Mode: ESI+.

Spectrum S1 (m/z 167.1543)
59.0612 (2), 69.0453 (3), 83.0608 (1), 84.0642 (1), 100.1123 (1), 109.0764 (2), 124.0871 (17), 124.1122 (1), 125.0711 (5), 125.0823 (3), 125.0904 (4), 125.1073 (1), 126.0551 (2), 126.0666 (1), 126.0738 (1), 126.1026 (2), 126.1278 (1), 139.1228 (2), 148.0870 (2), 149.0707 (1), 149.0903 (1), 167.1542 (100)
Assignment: Tentative composition C10H19N2+. The call may need more than this one scan. Eluted at 491 s.

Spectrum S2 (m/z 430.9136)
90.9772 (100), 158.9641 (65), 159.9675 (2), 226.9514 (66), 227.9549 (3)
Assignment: Likely salt cluster ion: C6H6O12Na7+. Estimated probability 0.84. Eluted at 494 s.

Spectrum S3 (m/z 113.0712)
55.0550 (1), 56.0503 (1), 58.0659 (2, C3H8N+ loss of C2HNO), 59.0611 (3, C2H7N2+ loss of C3H2O), 60.0451 (1), 69.0454 (45, C3H5N2+ loss of C2H4O), 70.0487 (2), 70.0658 (4, C4H8N+ loss of HNCO), 71.0691 (1), 72.0814 (5), 73.0653 (1), 73.0767 (2), 74.0970 (1), 79.0548 (1), 83.0609 (3, C4H7N2+ loss of CH2O), 86.0718 (1), 89.0024 (1), 96.0812 (6), 97.0764 (1), 98.0076 (1), 113.0712 (100, C5H9N2O+ (precursor))
Assignment: Likely formula C5H8N2O ([M+H]+, ion C5H9N2O+). Estimated probability 0.83. Eluted at 491 s.
Chance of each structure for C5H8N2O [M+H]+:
0.28 OCCn1ccnc1
0.72 none of these

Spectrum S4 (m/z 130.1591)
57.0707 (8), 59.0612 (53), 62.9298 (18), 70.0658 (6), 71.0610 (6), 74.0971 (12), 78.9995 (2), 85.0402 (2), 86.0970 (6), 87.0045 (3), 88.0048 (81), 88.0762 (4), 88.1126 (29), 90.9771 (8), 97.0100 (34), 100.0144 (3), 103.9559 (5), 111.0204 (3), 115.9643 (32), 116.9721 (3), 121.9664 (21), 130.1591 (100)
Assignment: The ion is C8H20N+. Much of the strong signal is not assigned to this ion. Eluted at 493 s.

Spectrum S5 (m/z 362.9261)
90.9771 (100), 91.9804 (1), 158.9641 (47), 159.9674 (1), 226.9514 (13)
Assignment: Likely salt cluster ion: C5H5O10Na6+. Estimated probability 0.94. Eluted at 493 s.

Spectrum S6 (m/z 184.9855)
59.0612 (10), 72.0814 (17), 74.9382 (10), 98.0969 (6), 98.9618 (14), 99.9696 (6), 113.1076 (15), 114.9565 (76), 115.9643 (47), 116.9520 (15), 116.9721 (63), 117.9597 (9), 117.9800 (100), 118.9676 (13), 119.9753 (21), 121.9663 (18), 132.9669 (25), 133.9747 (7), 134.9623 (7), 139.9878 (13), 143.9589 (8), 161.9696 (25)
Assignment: Reads as inorganic or metal-containing ion. This scan alone may not settle the call. Estimated probability 0.78. Eluted at 492 s.

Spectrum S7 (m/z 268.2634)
55.0550 (12, C4H7+), 57.0706 (15, C4H9+), 58.0659 (4, C3H8N+), 60.0452 (27, C2H6NO+), 69.0705 (38, C5H9+), 70.0738 (3), 71.0862 (11, C5H11+), 81.0706 (4, C6H9+), 83.0860 (34, C6H11+), 85.1017 (9, C6H13+), 90.9772 (40), 95.0861 (3, C7H11+), 97.1016 (25, C7H13+), 111.1171 (15, C8H15+), 125.1325 (6, C9H17+), 132.9873 (4), 158.9641 (10), 167.0811 (7), 209.1893 (4), 226.2527 (45, C15H32N+ loss of C2H2O), 227.2565 (9), 268.2633 (100, C17H34NO+ (precursor))
Assignment: Tentative composition C17H34NO+. Estimated probability 0.88. Eluted at 491 s.

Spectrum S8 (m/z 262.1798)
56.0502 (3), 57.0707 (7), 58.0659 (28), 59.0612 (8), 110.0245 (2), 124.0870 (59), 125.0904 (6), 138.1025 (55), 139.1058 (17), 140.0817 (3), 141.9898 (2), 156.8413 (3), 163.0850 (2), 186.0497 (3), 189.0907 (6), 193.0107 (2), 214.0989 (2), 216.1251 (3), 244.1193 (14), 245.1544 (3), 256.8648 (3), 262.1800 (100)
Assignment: The ion is C16H24NO2+. This scan alone may not settle the call. Eluted at 493 s.

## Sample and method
Organism: Homo sapiens
MS platform: Q Exactive
Study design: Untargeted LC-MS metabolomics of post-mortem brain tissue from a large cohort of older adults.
This injection: material: brain tissue
Study: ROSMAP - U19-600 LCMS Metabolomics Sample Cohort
